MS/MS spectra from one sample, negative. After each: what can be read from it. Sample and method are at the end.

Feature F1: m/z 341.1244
59.0138:190[C2H3O2-] 71.0139:138[C3H3O2-] 72.9931:23 75.0088:169[C2H3O3-] 85.0296:20 89.0246:165[C3H5O3-] 101.0245:56[C4H5O3-] 113.0247:43[C5H5O3-] 119.0352:50[C4H7O4-] 135.0302:999[C4H7O5-] 135.1181:42[C10H15-] 179.0564:69[C6H11O6- (C10H10O2 lost)] 179.1079:278[C11H15O2- (C5H6O6 lost)] 223.0978:62[C12H15O4- (C4H6O4 lost)]
Annotation?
Ion formula probably C16H21O8-. CE 27.5.

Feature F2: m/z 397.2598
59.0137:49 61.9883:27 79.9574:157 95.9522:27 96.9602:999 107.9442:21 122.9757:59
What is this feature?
Ion formula probably C22H37O6-. CE 27.5.

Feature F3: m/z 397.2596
59.0138:999[C2H3O2-]
Which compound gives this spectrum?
Ion C22H37O6-, likely [M-H]- of C22H38O6; structure open. CE 27.5.

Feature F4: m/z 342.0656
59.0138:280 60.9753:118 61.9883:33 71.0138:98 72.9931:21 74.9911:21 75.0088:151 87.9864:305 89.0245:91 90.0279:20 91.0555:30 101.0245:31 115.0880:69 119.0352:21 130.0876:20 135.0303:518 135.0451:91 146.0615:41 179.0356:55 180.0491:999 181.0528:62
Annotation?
Ranked ion formulas (unconfirmed): C14H16NO7S-, score 0.87. The first would be C14H17NO7S as [M-H]-. Under C14H16NO7S-: peaks explained: 180.0491 C9H10NOS-, 179.0356 C9H7O4-, 146.0615 C9H8NO-, 135.0451 C8H7O2-, 135.0303 C4H7O5-, 89.0245 C3H5O3-, 87.9864 C2H2NOS-, 75.0088 C2H3O3-, 71.0138 C3H3O2-, 60.9753 CHOS-, 59.0138 C2H3O2-. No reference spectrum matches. CE 27.5.

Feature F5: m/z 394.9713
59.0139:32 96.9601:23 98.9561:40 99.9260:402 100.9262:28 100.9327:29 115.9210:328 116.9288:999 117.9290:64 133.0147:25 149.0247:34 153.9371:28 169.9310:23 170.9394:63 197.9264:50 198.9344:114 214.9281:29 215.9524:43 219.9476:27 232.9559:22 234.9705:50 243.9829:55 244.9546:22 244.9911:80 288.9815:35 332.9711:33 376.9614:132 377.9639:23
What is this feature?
Reads as inorganic or metal-containing ion. CE 27.5.

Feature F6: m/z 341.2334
59.0139:37[C2H3O2-] 69.0346:28[C4H5O-] 71.0138:15[C3H3O2-] 83.0502:13[C5H7O-] 84.0216:9 89.0245:16[C3H5O3-] 97.0294:7 97.0660:111[C6H9O-] 101.0244:9[C4H5O3-] 125.0972:19[C8H13O-] 137.0973:13[C9H13O-] 165.1289:9[C11H17O- (C8H16O4 lost)] 171.1028:67[C9H15O3- (C10H18O2 lost)] 175.1128:12[C12H15O- (C7H18O4 lost)] 179.0562:8 193.1235:173[C12H17O2- (C7H16O3 lost)] 194.1270:11 197.1550:8 211.1345:34[C12H19O3- (C7H14O2 lost)] 221.1191:12 225.1497:215[C13H21O3- (C6H12O2 lost)] 226.1540:17 243.1599:85[C13H23O4- (C6H10O lost)] 244.1631:9 253.1450:10[C14H21O4- (C5H12O lost)] 291.1968:13[C18H27O3- (CH6O2 lost)] 323.2237:12[C19H31O4- (H2O lost)] 341.2333:999[C19H33O5- precursor]
Which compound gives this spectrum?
A weak lead: FA 18:2;O3 methyl ester, C19H34O5, [M-H]-. CE 27.5.

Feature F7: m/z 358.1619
59.0138:160[C2H3O2-] 61.9883:129 71.0139:120[C3H3O2-] 74.0248:999[C2H4NO2-] 98.0249:773[C4H4NO2-] 109.0298:79[C6H5O2-] 115.0039:117[C4H3O4-] 118.0514:141[C4H8NO3-] 119.0500:57[C8H7O-] 133.0146:275[C4H5O5-] 134.0377:76 135.0457:341[C8H7O2-] 139.0883:56[C7H11N2O-] 149.0612:83[C9H9O2-] 161.0611:63[C10H9O2- (C5H15N3O5 lost)] 168.1030:93[C9H14NO2- (C6H10N2O5 lost)] 169.0976:62[C8H13N2O2- (C7H11NO5 lost)] 179.0353:202[C9H7O4- (C6H17N3O3 lost)] 194.0825:187[C10H12NO3- (C5H12N2O4 lost)] 207.1141:131[C11H15N2O2- (C4H9NO5 lost)] 225.1243:96[C11H17N2O3- (C4H7NO4 lost)] 257.1137:98[C11H17N2O5- (C4H7NO2 lost)] 269.1142:659[C12H17N2O5- (C3H7NO2 lost)] 270.1179:64 271.0973:161[C14H13N3O3-•] 313.1403:222[C14H21N2O6- (CH3NO lost)] 314.1375:271 358.1622:550[C15H24N3O7- precursor]
What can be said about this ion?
Ion formula probably C15H24N3O7-. CE 27.5.

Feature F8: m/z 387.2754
59.0138:999[C2H3O2-] 61.9883:135 70.0211:28 253.2169:82[C16H29O2- (C5H10O4 lost)]
Identity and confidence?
Ion formula probably C21H39O6-. CE 27.5.

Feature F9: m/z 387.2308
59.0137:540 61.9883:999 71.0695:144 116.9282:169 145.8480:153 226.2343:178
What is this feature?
Fragments with one fitting formula: 59.0137 C2H3O2-. Ranked ion formulas (unconfirmed): C19H35N2O4S-, score 0.14. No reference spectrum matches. CE 27.5.

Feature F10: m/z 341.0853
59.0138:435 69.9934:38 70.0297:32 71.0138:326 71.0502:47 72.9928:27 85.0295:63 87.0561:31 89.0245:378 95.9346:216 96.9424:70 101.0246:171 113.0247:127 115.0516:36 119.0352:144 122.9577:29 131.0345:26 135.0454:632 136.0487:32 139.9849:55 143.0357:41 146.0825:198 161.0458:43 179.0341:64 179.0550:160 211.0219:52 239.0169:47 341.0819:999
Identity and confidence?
Mass differences fit C6H10O5 to 179.0341. Fragments with one fitting formula: 146.0825 C6H12NO3-, 115.0516 C4H7N2O2-, 113.0247 C5H5O3-, 101.0246 C4H5O3-, 89.0245 C3H5O3-, 85.0295 C4H5O2-, 71.0138 C3H3O2-, 70.0297 C3H4NO-, 59.0138 C2H3O2-. Commonly read as 113.0247 (hexuronic acid or hexose fragment), 89.0245 (lactate), though other structures fit. Ranked ion formulas (unconfirmed): C11H21N2O6S2-, score 0.11. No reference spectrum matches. CE 27.5.

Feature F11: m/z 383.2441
59.0138:999[C2H3O2-] 61.9883:27
Identity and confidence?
Ion formula probably C21H35O6-. CE 27.5.

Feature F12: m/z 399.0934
55.0188:51[C3H3O-] 57.0345:197[C3H5O-] 59.0138:206[C2H3O2-] 61.9883:61 70.0129:48 71.0139:167[C3H3O2-] 72.9931:31 73.0294:39 83.0140:100[C4H3O2-] 84.0218:22 85.0296:999[C4H5O2-] 86.0328:25 89.0246:71[C3H5O3-] 101.0246:93[C4H5O3-] 111.0090:276[C5H3O3-] 113.0245:35 119.0353:39 125.0245:25 129.0196:397[C5H5O4-] 134.0378:100[C8H6O2-•] 160.0894:110[C11H12O-•] 161.0458:35 175.1130:188[C12H15O-] 193.0509:84[C10H9O4-] 205.0356:313[C7H9O7- (C10H10O4 lost)] 219.1027:240[C13H15O3- (C4H4O8 lost)] 223.0462:281[C7H11O8- (C10H8O3 lost)]
What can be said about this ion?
Tentatively COc1cc(C=CC(=O)OC(C(=O)O)C(O)C(OC)C(O)C(=O)O)ccc1O or a related isomer (C17H20O11, [M-H]-). CE 27.5.
Ranked candidates for C17H20O11 [M-H]-: COc1cc(C=CC(=O)OC(C(=O)O)C(O)C(OC)C(O)C(=O)O)ccc1O 0.23 | other 0.77

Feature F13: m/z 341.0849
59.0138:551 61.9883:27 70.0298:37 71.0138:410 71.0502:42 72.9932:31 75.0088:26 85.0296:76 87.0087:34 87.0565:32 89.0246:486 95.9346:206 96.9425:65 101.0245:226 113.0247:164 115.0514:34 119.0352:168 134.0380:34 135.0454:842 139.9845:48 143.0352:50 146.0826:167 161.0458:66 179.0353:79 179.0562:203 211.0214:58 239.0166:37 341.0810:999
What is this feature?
Fragments with one fitting formula: 113.0247 C5H5O3-, 101.0245 C4H5O3-, 89.0246 C3H5O3-, 85.0296 C4H5O2-, 71.0138 C3H3O2-, 59.0138 C2H3O2-. Commonly read as 113.0247 (hexuronic acid or hexose fragment), 89.0246 (lactate), though other structures fit. Ranked ion formulas (unconfirmed): C11H21N2O6S2-, score 0.25. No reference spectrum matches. CE 27.5.

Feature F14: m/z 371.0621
57.0345:79[C3H5O-] 59.0138:67[C2H3O2-] 71.0138:98[C3H3O2-] 72.9931:21 84.0218:23 85.0296:623[C4H5O2-] 87.0088:24 89.0244:48[C3H5O3-] 129.0197:45[C5H5O4-] 133.0146:59[C4H5O5-] 135.0457:28 147.0305:37 191.0199:157[C6H7O7- (C9H8O4 lost)] 209.0303:999[C6H9O8- (C9H6O3 lost)] 210.0338:52
What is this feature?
Tentatively 2-O-caffeoylglucaric acid, O=C(C=Cc1ccc(O)c(O)c1)OC(C(=O)O)C(O)C(O)C(O)C(=O)O (C15H16O11, [M-H]-). Class: Organooxygen compounds. CE 27.5.
Ranked candidates for C15H16O11 [M-H]-: 2-O-caffeoylglucaric acid, O=C(C=Cc1ccc(O)c(O)c1)OC(C(=O)O)C(O)C(O)C(O)C(=O)O 0.66 | O=C(C=Cc1ccc(O)c(O)c1)OC(=O)C(O)C(O)C(O)C(O)C(=O)O 0.07 | other 0.27

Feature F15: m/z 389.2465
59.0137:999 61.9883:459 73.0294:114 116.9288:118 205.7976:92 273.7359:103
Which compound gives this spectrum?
Fragments with one fitting formula: 73.0294 C3H5O2-, 59.0137 C2H3O2-. Ranked ion formulas (unconfirmed): C19H37N2O4S-, score 0.27. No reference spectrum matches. CE 27.5.

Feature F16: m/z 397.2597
59.0138:999[C2H3O2-]
Which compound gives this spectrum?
Ion C22H37O6-, likely [M-H]- of C22H38O6; structure open. CE 27.5.

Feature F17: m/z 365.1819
59.0138:999[C2H3O2-]
Which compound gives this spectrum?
Composition C16H29O9-; not identified further. CE 27.5.

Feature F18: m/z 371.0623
57.0344:94[C3H5O-] 59.0138:80[C2H3O2-] 71.0138:103[C3H3O2-] 75.0088:25 85.0296:740[C4H5O2-] 86.0329:21 87.0089:88[C3H3O3-] 89.0246:52[C3H5O3-] 129.0197:43[C5H5O4-] 133.0144:61[C4H5O5-] 135.0453:44[C8H7O2-] 147.0301:44[C5H7O5-] 179.0352:20 191.0200:211[C6H7O7- (C9H8O4 lost)] 195.0511:22 209.0304:999[C6H9O8- (C9H6O3 lost)] 210.0335:42 235.0612:20
What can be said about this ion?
Tentatively 2-O-caffeoylglucaric acid, O=C(C=Cc1ccc(O)c(O)c1)OC(C(=O)O)C(O)C(O)C(O)C(=O)O (C15H16O11, [M-H]-). Class: Organooxygen compounds. CE 27.5.
Ranked candidates for C15H16O11 [M-H]-: 2-O-caffeoylglucaric acid, O=C(C=Cc1ccc(O)c(O)c1)OC(C(=O)O)C(O)C(O)C(O)C(=O)O 0.66 | O=C(C=Cc1ccc(O)c(O)c1)OC(=O)C(O)C(O)C(O)C(O)C(=O)O 0.07 | other 0.27

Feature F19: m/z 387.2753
59.0138:999[C2H3O2-] 61.9883:43
What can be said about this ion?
Probably MG 16:1, C19H36O4, as [M+CH3COO]-. CE 27.5.

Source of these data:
Organism listed for the study: Carica papaya
Acquired on: Q Exactive
Project: Reference metabolome of Carica papaya, several tissues, redundant spectra removed
